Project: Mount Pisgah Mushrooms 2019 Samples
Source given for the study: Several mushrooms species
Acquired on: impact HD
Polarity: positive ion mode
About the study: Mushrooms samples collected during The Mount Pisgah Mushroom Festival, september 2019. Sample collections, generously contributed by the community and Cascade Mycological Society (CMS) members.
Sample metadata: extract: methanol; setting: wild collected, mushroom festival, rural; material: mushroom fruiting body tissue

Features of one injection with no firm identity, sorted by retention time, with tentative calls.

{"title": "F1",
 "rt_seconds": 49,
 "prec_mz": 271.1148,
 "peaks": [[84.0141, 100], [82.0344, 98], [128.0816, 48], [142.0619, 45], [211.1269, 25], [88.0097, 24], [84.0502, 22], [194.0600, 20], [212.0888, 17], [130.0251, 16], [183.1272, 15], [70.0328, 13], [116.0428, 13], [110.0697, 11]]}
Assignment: Fragments with one fitting formula: 128.0816 C5H10N3O+.

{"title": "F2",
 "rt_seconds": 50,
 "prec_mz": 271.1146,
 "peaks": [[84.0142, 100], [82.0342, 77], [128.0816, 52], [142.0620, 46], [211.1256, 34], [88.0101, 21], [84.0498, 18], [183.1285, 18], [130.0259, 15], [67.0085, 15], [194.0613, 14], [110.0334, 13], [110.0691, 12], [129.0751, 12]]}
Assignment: Fragments with one fitting formula: 128.0816 C5H10N3O+.

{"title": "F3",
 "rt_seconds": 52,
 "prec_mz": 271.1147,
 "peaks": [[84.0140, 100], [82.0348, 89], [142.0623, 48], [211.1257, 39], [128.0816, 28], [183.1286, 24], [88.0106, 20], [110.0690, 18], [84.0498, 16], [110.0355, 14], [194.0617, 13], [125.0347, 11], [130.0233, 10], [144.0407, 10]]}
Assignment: Fragments with one fitting formula: 128.0816 C5H10N3O+.

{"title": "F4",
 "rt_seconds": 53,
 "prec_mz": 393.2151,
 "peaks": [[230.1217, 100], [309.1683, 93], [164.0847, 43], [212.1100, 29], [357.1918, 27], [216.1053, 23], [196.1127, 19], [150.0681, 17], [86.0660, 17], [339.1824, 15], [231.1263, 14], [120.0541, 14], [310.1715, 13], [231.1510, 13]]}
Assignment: Precursor loses 2 H2O to 357.1918, 3 H2O to 339.1824.

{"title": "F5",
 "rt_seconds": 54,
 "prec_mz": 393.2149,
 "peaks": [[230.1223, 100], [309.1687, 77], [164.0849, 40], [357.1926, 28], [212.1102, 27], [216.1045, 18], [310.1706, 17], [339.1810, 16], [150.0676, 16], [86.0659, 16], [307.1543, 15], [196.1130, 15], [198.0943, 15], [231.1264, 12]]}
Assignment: Precursor loses 2 H2O to 357.1926, 3 H2O to 339.1810.

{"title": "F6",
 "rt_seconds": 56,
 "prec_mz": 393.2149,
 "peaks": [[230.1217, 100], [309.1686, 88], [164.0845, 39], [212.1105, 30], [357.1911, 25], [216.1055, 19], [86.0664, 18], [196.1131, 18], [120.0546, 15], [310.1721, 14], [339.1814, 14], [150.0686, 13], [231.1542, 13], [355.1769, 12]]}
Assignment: Precursor loses 3 H2O to 339.1814.

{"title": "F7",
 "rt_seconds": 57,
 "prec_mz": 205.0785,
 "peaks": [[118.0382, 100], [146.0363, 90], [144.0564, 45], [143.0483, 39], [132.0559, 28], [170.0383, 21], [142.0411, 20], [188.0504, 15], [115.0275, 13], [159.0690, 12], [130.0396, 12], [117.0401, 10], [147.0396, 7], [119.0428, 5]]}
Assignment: Precursor loses NH3 to 188.0504.

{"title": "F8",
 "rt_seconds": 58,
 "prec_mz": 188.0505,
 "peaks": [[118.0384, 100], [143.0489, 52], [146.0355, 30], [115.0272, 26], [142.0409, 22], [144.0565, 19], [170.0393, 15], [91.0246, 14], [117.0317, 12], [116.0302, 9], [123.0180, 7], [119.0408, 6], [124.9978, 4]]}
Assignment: Precursor loses H2O to 170.0393.

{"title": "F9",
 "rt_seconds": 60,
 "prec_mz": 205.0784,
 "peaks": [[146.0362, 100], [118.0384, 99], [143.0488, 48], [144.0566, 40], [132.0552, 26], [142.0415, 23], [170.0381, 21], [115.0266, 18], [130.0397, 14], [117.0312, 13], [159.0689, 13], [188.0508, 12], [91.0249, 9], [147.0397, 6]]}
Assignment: Precursor loses NH3 to 188.0508.

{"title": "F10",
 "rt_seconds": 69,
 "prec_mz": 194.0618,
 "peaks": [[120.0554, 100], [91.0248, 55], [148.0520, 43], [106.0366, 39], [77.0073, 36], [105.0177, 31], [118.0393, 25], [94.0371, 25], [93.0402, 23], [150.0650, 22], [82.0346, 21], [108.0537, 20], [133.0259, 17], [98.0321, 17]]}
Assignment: Fragments with one fitting formula: 120.0554 C6H6N3+, 118.0393 C6H4N3+.

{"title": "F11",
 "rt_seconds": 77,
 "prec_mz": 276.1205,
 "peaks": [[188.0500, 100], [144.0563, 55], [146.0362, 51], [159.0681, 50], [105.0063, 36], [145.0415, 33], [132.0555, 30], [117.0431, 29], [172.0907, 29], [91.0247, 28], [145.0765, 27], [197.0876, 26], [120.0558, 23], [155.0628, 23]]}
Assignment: Fragments with one fitting formula: 145.0765 C9H9N2+, 132.0555 C7H6N3+.

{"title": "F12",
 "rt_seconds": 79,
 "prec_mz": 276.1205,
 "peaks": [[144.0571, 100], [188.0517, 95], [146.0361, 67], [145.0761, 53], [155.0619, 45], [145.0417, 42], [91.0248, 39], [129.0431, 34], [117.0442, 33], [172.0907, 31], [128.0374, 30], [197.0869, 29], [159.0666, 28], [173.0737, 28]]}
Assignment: Fragments with one fitting formula: 145.0761 C9H9N2+, 117.0442 C7H5N2+.

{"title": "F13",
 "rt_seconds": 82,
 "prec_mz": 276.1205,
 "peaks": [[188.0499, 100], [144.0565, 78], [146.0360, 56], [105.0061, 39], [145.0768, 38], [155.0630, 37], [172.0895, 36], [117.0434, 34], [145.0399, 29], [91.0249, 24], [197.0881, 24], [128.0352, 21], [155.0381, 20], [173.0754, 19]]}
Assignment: Unknown.

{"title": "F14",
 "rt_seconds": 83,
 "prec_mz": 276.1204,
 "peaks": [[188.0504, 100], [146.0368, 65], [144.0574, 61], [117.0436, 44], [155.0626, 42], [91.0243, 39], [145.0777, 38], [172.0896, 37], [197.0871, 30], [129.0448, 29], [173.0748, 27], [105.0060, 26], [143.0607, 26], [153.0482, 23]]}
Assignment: Fragments with one fitting formula: 143.0607 C9H7N2+, 129.0448 C8H5N2+.

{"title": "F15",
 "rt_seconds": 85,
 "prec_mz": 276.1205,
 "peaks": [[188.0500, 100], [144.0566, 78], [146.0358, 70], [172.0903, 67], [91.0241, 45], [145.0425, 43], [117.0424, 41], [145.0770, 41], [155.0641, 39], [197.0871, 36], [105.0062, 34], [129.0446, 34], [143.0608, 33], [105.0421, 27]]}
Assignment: Fragments with one fitting formula: 143.0608 C9H7N2+, 129.0446 C8H5N2+.
